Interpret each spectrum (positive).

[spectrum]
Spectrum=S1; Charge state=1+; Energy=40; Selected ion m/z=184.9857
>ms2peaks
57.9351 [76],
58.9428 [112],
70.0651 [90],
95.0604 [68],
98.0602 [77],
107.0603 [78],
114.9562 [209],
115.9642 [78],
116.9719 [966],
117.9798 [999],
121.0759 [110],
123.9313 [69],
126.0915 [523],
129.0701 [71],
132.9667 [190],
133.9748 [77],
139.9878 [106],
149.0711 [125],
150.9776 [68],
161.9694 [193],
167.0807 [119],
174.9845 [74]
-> Likely inorganic or metal-containing ion. This scan alone may not settle the call. Retention time: 2.9 min.

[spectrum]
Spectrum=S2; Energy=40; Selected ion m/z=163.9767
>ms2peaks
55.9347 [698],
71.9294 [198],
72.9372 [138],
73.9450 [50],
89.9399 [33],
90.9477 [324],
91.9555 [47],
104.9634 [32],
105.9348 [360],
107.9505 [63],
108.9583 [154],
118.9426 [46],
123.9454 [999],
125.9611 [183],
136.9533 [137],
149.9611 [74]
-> Likely inorganic or metal-containing ion. Retention time: 2.9 min.

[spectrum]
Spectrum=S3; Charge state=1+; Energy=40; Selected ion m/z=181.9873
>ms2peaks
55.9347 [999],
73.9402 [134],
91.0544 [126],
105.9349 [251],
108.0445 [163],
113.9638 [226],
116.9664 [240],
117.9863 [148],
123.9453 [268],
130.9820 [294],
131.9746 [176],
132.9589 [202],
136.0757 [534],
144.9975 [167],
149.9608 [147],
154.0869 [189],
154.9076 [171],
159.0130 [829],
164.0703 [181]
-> Likely inorganic or metal-containing ion. Retention time: 2.9 min.

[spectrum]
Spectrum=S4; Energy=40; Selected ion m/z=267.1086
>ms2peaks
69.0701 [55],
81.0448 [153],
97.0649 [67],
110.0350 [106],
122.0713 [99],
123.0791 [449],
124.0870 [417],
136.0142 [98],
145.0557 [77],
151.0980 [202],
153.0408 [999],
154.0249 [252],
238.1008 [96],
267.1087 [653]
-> Ion formula probably C11H15N4O4+. The spectrum may be mixed. Retention time: 2.9 min.

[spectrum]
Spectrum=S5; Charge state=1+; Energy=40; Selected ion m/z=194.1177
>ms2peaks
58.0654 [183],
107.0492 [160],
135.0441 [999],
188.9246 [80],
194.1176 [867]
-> Losses from the precursor: C3H9N to 135.0441. Peaks explained: 135.0441 C8H7O2+, 107.0492 C7H7O+, 58.0654 C3H8N+. [M]+ of C11H16NO2; best candidate, uncertain: (4-carboxyphenyl)methyl-trimethylazanium, C[N+](C)(C)Cc1ccc(C(=O)O)cc1. Retention time: 2.9 min.
Ranked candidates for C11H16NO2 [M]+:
  (4-carboxyphenyl)methyl-trimethylazanium, C[N+](C)(C)Cc1ccc(C(=O)O)cc1: 0.57
  (3-carboxyphenyl)methyl-trimethylazanium, C[N+](C)(C)Cc1cccc(C(=O)O)c1: 0.06
  not listed: 0.37

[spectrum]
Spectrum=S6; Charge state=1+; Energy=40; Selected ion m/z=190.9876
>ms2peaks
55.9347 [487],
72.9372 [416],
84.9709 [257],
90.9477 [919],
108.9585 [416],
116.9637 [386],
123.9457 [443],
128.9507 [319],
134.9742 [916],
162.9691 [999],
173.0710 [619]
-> Likely inorganic or metal-containing ion. Retention time: 3.0 min.

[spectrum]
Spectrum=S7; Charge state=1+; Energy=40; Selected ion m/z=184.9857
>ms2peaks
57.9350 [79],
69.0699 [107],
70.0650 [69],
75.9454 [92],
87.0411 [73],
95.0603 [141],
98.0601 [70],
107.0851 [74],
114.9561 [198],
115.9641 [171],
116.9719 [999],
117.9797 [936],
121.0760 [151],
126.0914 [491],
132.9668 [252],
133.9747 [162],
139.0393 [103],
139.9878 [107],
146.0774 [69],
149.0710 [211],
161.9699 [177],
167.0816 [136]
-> Likely inorganic or metal-containing ion. This scan alone may not settle the call. Retention time: 3.0 min.

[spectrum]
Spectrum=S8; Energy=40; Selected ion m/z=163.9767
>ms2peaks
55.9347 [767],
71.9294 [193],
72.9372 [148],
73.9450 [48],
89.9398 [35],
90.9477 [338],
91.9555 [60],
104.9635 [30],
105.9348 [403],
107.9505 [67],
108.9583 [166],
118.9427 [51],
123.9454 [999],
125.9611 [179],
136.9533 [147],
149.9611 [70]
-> Likely inorganic or metal-containing ion. Retention time: 3.0 min.

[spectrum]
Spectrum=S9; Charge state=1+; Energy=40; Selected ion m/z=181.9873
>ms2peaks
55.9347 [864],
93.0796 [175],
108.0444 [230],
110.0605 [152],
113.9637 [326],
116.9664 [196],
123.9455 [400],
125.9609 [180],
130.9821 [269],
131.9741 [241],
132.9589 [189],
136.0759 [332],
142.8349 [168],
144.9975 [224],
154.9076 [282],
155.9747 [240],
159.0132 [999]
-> Likely inorganic or metal-containing ion. Retention time: 3.0 min.

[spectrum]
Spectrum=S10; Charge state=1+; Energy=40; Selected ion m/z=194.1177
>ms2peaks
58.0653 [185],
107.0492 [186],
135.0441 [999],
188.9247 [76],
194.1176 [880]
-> Losses from the precursor: C3H9N to 135.0441. Fragments: 135.0441 C8H7O2+, 107.0492 C7H7O+, 58.0653 C3H8N+. [M]+ of C11H16NO2; best candidate, uncertain: (4-carboxyphenyl)methyl-trimethylazanium, C[N+](C)(C)Cc1ccc(C(=O)O)cc1. Retention time: 3.0 min.
Ranked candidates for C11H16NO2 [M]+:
  (4-carboxyphenyl)methyl-trimethylazanium, C[N+](C)(C)Cc1ccc(C(=O)O)cc1: 0.58
  (3-carboxyphenyl)methyl-trimethylazanium, C[N+](C)(C)Cc1cccc(C(=O)O)c1: 0.06
  not listed: 0.36

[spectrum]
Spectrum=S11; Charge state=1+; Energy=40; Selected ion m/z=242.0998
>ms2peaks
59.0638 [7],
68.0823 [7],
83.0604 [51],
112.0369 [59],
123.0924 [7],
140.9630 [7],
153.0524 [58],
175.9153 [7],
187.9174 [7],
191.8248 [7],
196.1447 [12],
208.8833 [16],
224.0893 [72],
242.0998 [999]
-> Losses from the precursor: H2O to 224.0893. [M+Na]+ of C9H17NO5, probably pantothenic acid, CC(C)(CO)C(O)C(=O)NCCC(=O)O. Another ion of the same compound would help confirm this. Retention time: 3.0 min.

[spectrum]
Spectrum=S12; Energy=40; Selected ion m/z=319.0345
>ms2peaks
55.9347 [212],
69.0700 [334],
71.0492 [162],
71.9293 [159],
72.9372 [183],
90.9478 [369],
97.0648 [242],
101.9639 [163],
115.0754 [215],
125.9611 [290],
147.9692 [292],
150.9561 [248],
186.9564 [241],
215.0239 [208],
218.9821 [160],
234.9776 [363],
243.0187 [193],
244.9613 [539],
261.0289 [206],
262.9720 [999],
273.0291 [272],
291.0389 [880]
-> Likely inorganic or metal-containing ion. Retention time: 3.0 min.

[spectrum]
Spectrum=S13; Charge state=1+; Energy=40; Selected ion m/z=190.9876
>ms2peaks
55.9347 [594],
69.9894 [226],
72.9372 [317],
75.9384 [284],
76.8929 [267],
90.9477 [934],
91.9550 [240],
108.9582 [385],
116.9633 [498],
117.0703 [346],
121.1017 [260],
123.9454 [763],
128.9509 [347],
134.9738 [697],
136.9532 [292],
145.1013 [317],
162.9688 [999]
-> Likely inorganic or metal-containing ion. Retention time: 3.0 min.

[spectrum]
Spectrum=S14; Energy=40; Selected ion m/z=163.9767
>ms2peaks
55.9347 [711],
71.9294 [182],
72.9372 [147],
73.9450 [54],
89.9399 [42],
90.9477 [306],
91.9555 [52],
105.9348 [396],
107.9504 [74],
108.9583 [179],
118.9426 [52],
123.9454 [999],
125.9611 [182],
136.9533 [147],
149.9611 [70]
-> Likely inorganic or metal-containing ion. Retention time: 3.0 min.

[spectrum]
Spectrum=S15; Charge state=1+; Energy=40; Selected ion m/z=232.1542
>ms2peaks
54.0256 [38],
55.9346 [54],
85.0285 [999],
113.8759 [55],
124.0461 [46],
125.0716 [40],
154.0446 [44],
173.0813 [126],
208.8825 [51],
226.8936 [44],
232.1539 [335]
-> Losses from the precursor: C3H9N to 173.0813. Fragments: 173.0813 C8H13O4+, 85.0285 C4H5O2+. Ion formula probably C11H22NO4+. Retention time: 3.1 min.

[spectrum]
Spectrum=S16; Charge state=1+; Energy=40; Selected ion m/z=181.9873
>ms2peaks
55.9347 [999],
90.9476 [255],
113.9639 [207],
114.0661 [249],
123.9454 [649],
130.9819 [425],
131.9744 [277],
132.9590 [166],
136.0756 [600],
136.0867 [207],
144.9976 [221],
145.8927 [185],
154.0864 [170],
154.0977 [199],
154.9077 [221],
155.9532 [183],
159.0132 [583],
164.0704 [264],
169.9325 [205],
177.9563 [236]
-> Likely inorganic or metal-containing ion. Retention time: 3.1 min.

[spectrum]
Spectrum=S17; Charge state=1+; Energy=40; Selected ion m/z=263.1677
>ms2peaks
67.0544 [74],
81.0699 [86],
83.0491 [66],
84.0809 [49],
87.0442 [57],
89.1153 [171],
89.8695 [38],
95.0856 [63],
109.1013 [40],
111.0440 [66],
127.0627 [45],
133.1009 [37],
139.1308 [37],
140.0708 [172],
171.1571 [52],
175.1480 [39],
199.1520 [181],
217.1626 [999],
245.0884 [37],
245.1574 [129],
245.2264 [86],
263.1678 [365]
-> Losses from the precursor: H2O to 245.1574, CH2O2 to 217.1626, CH2O2 + H2O to 199.1520. By mass alone: 87.0442 C4H7O2+. Tentative formulas, best first: C13H27O3S+ (65% of fragment height). Top candidate: [M+H]+ of C13H26O3S. Retention time: 3.1 min.

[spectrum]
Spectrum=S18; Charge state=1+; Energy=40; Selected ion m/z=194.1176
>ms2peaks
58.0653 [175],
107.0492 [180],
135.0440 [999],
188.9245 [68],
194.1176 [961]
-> Losses from the precursor: C3H9N to 135.0440. Assigned ions: 135.0440 C8H7O2+, 107.0492 C7H7O+, 58.0653 C3H8N+. [M]+ of C11H16NO2; best candidate, uncertain: (4-carboxyphenyl)methyl-trimethylazanium, C[N+](C)(C)Cc1ccc(C(=O)O)cc1. Retention time: 3.1 min.
Ranked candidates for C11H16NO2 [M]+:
  (4-carboxyphenyl)methyl-trimethylazanium, C[N+](C)(C)Cc1ccc(C(=O)O)cc1: 0.57
  (3-carboxyphenyl)methyl-trimethylazanium, C[N+](C)(C)Cc1cccc(C(=O)O)c1: 0.06
  not listed: 0.37

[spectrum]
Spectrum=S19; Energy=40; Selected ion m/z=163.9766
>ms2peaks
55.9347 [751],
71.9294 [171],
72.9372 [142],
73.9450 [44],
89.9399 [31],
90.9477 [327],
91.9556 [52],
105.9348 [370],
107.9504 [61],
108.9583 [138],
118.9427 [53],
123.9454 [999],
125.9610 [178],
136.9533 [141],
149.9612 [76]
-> Likely inorganic or metal-containing ion. Retention time: 3.1 min.

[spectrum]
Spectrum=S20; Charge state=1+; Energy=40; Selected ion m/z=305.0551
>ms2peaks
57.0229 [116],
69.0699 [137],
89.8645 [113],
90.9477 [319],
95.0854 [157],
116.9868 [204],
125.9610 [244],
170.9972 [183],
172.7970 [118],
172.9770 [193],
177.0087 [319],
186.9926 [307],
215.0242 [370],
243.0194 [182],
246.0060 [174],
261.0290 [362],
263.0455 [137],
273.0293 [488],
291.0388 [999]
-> Reads as iron adduct ion (FeC10H19NO6+). Retention time: 3.1 min.

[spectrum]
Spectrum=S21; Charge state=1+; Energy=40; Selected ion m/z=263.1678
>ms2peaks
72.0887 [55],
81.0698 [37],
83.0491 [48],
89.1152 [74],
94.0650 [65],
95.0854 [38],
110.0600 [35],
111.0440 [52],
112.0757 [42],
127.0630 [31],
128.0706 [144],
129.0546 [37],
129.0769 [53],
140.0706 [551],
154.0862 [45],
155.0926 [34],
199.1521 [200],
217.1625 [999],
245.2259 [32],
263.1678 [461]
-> Losses from the precursor: CH2O2 to 217.1625, CH2O2 + H2O to 199.1521. Retention time: 3.1 min.

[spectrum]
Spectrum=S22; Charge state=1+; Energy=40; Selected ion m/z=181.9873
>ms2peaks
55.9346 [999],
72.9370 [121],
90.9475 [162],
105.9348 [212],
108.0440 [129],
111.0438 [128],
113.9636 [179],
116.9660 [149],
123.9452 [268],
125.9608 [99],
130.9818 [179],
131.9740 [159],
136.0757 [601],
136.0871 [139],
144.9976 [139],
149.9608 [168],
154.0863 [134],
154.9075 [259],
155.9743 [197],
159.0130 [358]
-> Likely inorganic or metal-containing ion. Retention time: 3.1 min.

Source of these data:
Sample origin: Homo sapiens
Acquired on: Thermo Q Exactive HF-X Orbitrap
Material: monocytes (cultured cells)
Method: reversed phase C18, positive mode
Treatment: beta-glucan
This injection: chromatography: Reversed phase; ACQUITY UPLC BEH C18 (100 x 2.1mm,1.7um); sample source: Cultured cells
Dataset: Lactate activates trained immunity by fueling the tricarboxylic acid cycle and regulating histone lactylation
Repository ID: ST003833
